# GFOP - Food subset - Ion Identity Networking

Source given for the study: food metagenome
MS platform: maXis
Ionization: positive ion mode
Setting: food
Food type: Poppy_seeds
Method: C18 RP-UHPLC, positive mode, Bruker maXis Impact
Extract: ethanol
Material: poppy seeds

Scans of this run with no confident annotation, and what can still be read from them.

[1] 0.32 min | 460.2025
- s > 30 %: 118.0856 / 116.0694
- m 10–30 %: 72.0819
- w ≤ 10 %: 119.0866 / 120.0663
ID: Small ions: 118.0856 C5H12NO2+, 116.0694 C5H10NO2+.

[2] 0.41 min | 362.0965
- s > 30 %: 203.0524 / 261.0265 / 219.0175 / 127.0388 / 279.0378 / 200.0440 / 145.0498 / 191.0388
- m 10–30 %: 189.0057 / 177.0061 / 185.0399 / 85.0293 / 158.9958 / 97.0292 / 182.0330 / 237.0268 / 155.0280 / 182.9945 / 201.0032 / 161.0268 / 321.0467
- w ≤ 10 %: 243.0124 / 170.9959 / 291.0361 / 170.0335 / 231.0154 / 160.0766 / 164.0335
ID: Mass differences fit C6H10O5 to 200.0440, C6H12O6 to 182.0330. Small ions: 127.0388 C6H7O3+.

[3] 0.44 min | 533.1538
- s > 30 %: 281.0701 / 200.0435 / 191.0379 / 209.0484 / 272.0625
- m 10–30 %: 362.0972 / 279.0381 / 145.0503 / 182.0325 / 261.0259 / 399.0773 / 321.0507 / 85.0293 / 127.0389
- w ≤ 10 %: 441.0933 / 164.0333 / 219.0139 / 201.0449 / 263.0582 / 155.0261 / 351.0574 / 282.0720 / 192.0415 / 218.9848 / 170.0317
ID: Mass differences fit C12H20O10 to 209.0484. Small ions: 127.0389 C6H7O3+.

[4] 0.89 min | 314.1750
- s > 30 %: 314.1759 [C19H24NO3+ (precursor)]
- m 10–30 %: 149.0600 [C9H9O2+ (loss of C10H15NO)] / 215.1055 [C14H15O2+ (loss of C5H9NO)] / 199.0748 [C13H11O2+ (loss of C6H13NO)] / 241.0853 [C15H13O3+ (loss of C4H11N)]
- w ≤ 10 %: 225.0891 / 213.0947 / 243.1000 [C15H15O3+ (loss of C4H9N)] / 183.0812 / 244.1050 / 187.0780 / 105.0316 / 194.0720 [C14H10O+•] / 165.0694 [C13H9+ (loss of C6H15NO3)] / 193.0633 / 269.1148
ID: Ion formula probably C19H24NO3+. Confidence 0.61.

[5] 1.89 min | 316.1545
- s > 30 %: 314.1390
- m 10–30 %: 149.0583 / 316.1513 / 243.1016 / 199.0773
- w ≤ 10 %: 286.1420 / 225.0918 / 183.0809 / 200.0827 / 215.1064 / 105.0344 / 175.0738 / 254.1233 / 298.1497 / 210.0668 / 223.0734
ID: Ion formula C18H22NO4+; adduct and structure open.

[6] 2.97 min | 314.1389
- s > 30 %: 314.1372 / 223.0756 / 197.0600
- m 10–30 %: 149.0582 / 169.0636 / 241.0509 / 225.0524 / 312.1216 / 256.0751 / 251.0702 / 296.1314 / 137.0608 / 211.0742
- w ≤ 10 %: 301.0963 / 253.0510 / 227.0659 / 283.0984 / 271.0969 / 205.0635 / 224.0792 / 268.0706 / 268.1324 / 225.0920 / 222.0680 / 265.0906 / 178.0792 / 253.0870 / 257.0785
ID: Mass differences fit CH2O2 to 268.1324, C3H9NO2 to 223.0756.

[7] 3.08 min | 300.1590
- s > 30 %: 300.1589 [C18H22NO3+ (precursor)]
- m 10–30 %: 183.0809 [C13H11O+ (loss of C5H11NO2)] / 215.1061 [C14H15O2+ (loss of C4H7NO)] / 225.0907 [C15H13O2+ (loss of C3H9NO)]
- w ≤ 10 %: 199.0730 / 243.0976 / 282.1486 [C18H20NO2+ (loss of H2O)] / 193.0628 / 155.0830 / 213.0895 [C14H13O2+ (loss of C4H9NO)] / 241.0880 / 187.0733 / 211.0733 / 209.0634 / 194.0725 [C14H10O+•] / 185.0955 [C13H13O+ (loss of C5H9NO2)] / 165.0704 [C13H9+ (loss of C5H13NO3)]
ID: [M+H]+ of C18H21NO3; a weak lead is Codeine, COc1ccc2c3c1OC1C(O)C=CC4C(C2)N(C)CCC341 or something close to it. Likely class: Morphinans. Confidence 0.58.
Possible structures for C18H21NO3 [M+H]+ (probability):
  Codeine, COc1ccc2c3c1OC1C(O)C=CC4C(C2)N(C)CCC341 28%
  Pseudocodeine, COc1ccc2c3c1OC1C=CC(O)C4C(C2)N(C)CCC314 16%
  COC1=CC(O)C2Oc3cccc4c3C23CCN(C)C(C4)C13 12%
  COc1cc2c(c3c1O3)CC1C3C=CC(O)CC23CCN1C 5%
  none of these 39%

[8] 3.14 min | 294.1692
- s > 30 %: 149.0591 [C9H9O2+ (loss of C7H15NO2)]
- m 10–30 %: 163.0739 / 131.0473 / 137.0597 [C8H9O2+ (loss of C8H15NO2)] / 294.1684 [C16H24NO4+ (precursor)] / 145.0652 [C10H9O+ (loss of C6H15NO3)] / 164.0736 / 175.0775 / 259.1310 [C16H19O3+ (loss of H2O + NH3)]
- w ≤ 10 %: 277.1437 [C16H21O4+ (loss of NH3)] / 123.0426 / 147.0456 / 150.0626 / 165.0547 [C9H9O3+ (loss of C7H15NO)] / 241.1218 [C16H17O2+ (loss of 2 H2O + NH3)] / 173.0585 / 103.0533 [C8H7+ (loss of C8H17NO4)] / 117.0710 / 161.0584 [C10H9O2+ (loss of C6H15NO2)] / 189.0888 / 242.1288 / 151.0717 / 129.0684
ID: Ion formula probably C16H24NO4+. Confidence 0.72.

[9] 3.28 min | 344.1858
- s > 30 %: 344.1861 [C20H26NO4+ (precursor)] / 137.0593 [C8H9O2+] / 175.0752 [C11H11O2+ (loss of C9H15NO2)]
- m 10–30 %: 143.0487 [C10H7O+] / 299.1275 [C18H19O4+ (loss of C2H7N)] / 151.0754 [C9H11O2+ (loss of C11H15NO2)] / 192.1017 [C11H14NO2+ (loss of C9H12O2)]
- w ≤ 10 %: 267.1011 [C17H15O3+ (loss of C3H11NO)] / 301.1416 [C18H21O4+ (loss of C2H5N)] / 193.1108 / 239.1039 / 235.0748 / 207.0808 / 269.1147 / 176.0769 / 115.0549 / 177.0913 [C11H13O2+ (loss of C9H13NO2)] / 284.1044 / 149.0601 [C9H9O2+ (loss of C11H17NO2)] / 138.0629 / 268.1085 / 160.0516 / 144.0533 / 241.1212 [C16H17O2+ (loss of C4H9NO2)] / 209.0976 / 152.0781 / 302.1443 / 163.0751
ID: Likely Tembetarine, COc1ccc(CC2c3cc(O)c(OC)cc3CC[N+]2(C)C)cc1O or a close isomer (C20H26NO4, [M]+). Likely class: Isoquinolines and derivatives. Confidence 0.89.
Possible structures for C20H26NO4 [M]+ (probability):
  COc1cc(CC2c3cc(O)c(OC)cc3CC[N+]2(C)C)ccc1O 6%
  Tembetarine, COc1ccc(CC2c3cc(O)c(OC)cc3CC[N+]2(C)C)cc1O 5%
  COc1ccc(CC2c3cc(OC)c(O)cc3CC[N+]2(C)C)cc1O 4%
  none of these 85%

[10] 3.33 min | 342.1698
- s > 30 %: 297.1118 [C18H17O4+ (loss of C2H7N)] / 265.0854 [C17H13O3+ (loss of C3H11NO)] / 342.1696 [C20H24NO4+ (precursor)] / 282.0885 [C17H14O4+•]
- m 10–30 %: 237.0907 [C16H13O2+ (loss of C4H11NO2)] / 266.0897 / 298.1154 / 299.1256 [C18H19O4+ (loss of C2H5N)] / 222.0665 [C15H10O2+•]
- w ≤ 10 %: 219.0796 / 283.0918 / 209.0959 [C15H13O+ (loss of C5H11NO3)] / 191.0851 [C15H11+ (loss of C5H13NO4)] / 207.0807 [C15H11O+ (loss of C5H13NO3)] / 235.0754 / 284.1038 / 233.0589 / 238.0933 / 267.0962 / 267.0657 / 247.0750 [C17H11O2+ (loss of C3H13NO2)] / 279.1009 [C18H15O3+ (loss of C2H9NO)] / 236.0816 / 205.0650 / 250.0618 / 223.0720
ID: Ion formula C20H24NO4+; adduct and structure open. Likely class: Aporphines. Confidence 1.00.
Possible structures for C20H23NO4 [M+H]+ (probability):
  Magnoflorine, COc1cc2c3c(c1[O-])-c1c(ccc(OC)c1O)CC3[N+](C)(C)CC2 30%
  none of these 70%

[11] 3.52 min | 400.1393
- s > 30 %: 206.0808 [C11H12NO3+ (loss of C10H10O4)] / 339.0864 [C19H15O6+ (loss of C2H7NO)]
- m 10–30 %: 400.1393 [C21H22NO7+ (precursor)] / 309.0751 [C18H13O5+ (loss of C3H9NO2)] / 351.0850 [C20H15O6+ (loss of CH7NO)] / 207.0836 / 340.0887
- w ≤ 10 %: 192.0642 [C10H10NO3+] / 165.0540 [C9H9O3+] / 311.0909 [C18H15O5+ (loss of C3H7NO2)] / 308.0673 / 321.0744 [C19H13O5+ (loss of C2H9NO2)] / 310.0813 / 293.0811 [C18H13O4+ (loss of C3H9NO3)] / 281.0818 / 352.0874 / 324.0656 / 205.0714 / 367.1039 / 336.0645
ID: [M+H]+ of C21H21NO7; best candidate, uncertain: Narcotoline, COc1ccc2c(c1OC)C(=O)OC2C1c2c(cc3c(c2O)OCO3)CCN1C. Confidence 0.54.
Possible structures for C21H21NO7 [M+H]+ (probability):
  Narcotoline, COc1ccc2c(c1OC)C(=O)OC2C1c2c(cc3c(c2O)OCO3)CCN1C 54%
  COc1ccc2c(c1O)C(=O)OC2C1c2c(cc3c(c2OC)OCO3)CCN1C 3%
  none of these 43%

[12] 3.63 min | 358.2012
- s > 30 %: 356.1488 / 190.0862 [C11H12NO2+ (loss of C10H16O2)] / 191.0935 [C11H13NO2+•] / 151.0737
- m 10–30 %: 277.0842 / 192.0981 / 208.0958 [C11H14NO3+ (loss of C10H14O)] / 165.0534 [C9H9O3+ (loss of C12H19NO)] / 149.0593 [C9H9O2+]
- w ≤ 10 %: 265.0841 / 249.0877 / 137.0597 [C8H9O2+] / 358.2050 / 338.1418 / 269.0789 / 295.0970 / 176.0685 / 189.0906 [C12H13O2+ (loss of C9H15NO2)] / 313.1462 / 180.1010 [C10H14NO2+ (loss of C11H14O2)] / 297.1097 / 207.0805 / 235.0740 / 323.1159 / 175.0385 [C10H7O3+ (loss of C11H21NO)] / 325.1057 / 278.0911 / 315.1229
ID: Ion formula probably C21H28NO4+. Confidence 0.80.

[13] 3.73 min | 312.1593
- s > 30 %: 251.0697 / 221.0957 [C16H13O+ (loss of C3H9NO2)] / 266.0934 [C17H14O3+•] / 249.0906 [C17H13O2+ (loss of C2H9NO)]
- m 10–30 %: 218.0723 [C16H10O+•] / 312.1589 [C19H22NO3+ (precursor)] / 223.0747 [C15H11O2+ (loss of C4H11NO)] / 195.0798 [C14H11O+ (loss of C5H11NO2)] / 255.1008 [C16H15O3+ (loss of C3H7N)] / 281.1170 [C18H17O3+ (loss of CH5N)] / 252.0736 / 234.0670 [C16H10O2+•] / 239.0697 [C15H11O3+ (loss of C4H11N)] / 237.0903 [C16H13O2+ (loss of C3H9NO)]
- w ≤ 10 %: 206.0721 / 250.0958 / 177.0694 [C14H9+ (loss of C5H13NO3)] / 254.0929 / 224.0815 / 240.0761 / 222.0996 / 235.0740 [C16H11O2+ (loss of C3H11NO)] / 225.0890 / 219.0775 / 205.0647 / 267.0963 / 178.0763 / 209.0947 [C15H13O+ (loss of C4H9NO2)]
ID: Ion formula C19H22NO3+; adduct and structure open. Confidence 1.00.

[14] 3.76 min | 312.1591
- s > 30 %: 251.0699 / 221.0955 [C16H13O+ (loss of C3H9NO2)] / 266.0932 [C17H14O3+•]
- m 10–30 %: 249.0905 [C17H13O2+ (loss of C2H9NO)] / 218.0718 [C16H10O+•] / 195.0802 [C14H11O+ (loss of C5H11NO2)] / 312.1592 [C19H22NO3+ (precursor)] / 223.0746 [C15H11O2+ (loss of C4H11NO)] / 255.1008 [C16H15O3+ (loss of C3H7N)] / 281.1176 [C18H17O3+ (loss of CH5N)] / 252.0729 / 234.0675 [C16H10O2+•] / 239.0692 [C15H11O3+ (loss of C4H11N)] / 237.0900 [C16H13O2+ (loss of C3H9NO)] / 206.0719 [C15H10O+•]
- w ≤ 10 %: 250.0962 / 177.0691 [C14H9+ (loss of C5H13NO3)] / 224.0810 / 235.0731 / 205.0649 / 254.0920 / 219.0767 / 267.0970 / 217.0647 [C16H9O+ (loss of C3H13NO2)] / 209.0954 [C15H13O+ (loss of C4H9NO2)] / 225.0900 [C15H13O2+ (loss of C4H9NO)] / 178.0766 / 240.0764
ID: Ion formula C19H22NO3+; adduct and structure open. Confidence 1.00.

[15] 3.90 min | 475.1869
- s > 30 %: 164.0702 [C9H10NO2+] / 416.1487 [C25H22NO5+ (loss of C2H5NO)] / 357.1123 [C23H17O4+ (loss of C4H10N2O2)] / 384.1232 [C24H18NO4+ (loss of C3H9NO2)]
- m 10–30 %: 447.1909 [C26H27N2O5+ (loss of CO)] / 253.0874 [C19H11N+•] / 385.1304 / 417.1518 / 475.1874 [C27H27N2O6+ (precursor)] / 401.1271 / 228.1050 / 358.1152 / 331.1345 [C25H17N+•] / 203.0718 [C15H9N+•] / 162.0226 / 153.0906 [C9H13O2+] / 339.1009 [C23H15O3+ (loss of C4H12N2O3)] / 225.0902 [C15H13O2+] / 387.1256 [C27H17NO2+•] / 165.0731 / 179.0474 / 448.1921
- w ≤ 10 %: 171.1011 [C9H15O3+] / 374.1177 [C26H16NO2+ (loss of CH11NO4)] / 400.1228 / 223.0755 [C15H11O2+] / 135.0806 [C9H11O+] / 99.0819
ID: Ion formula probably C27H27N2O6+. Confidence 0.53.
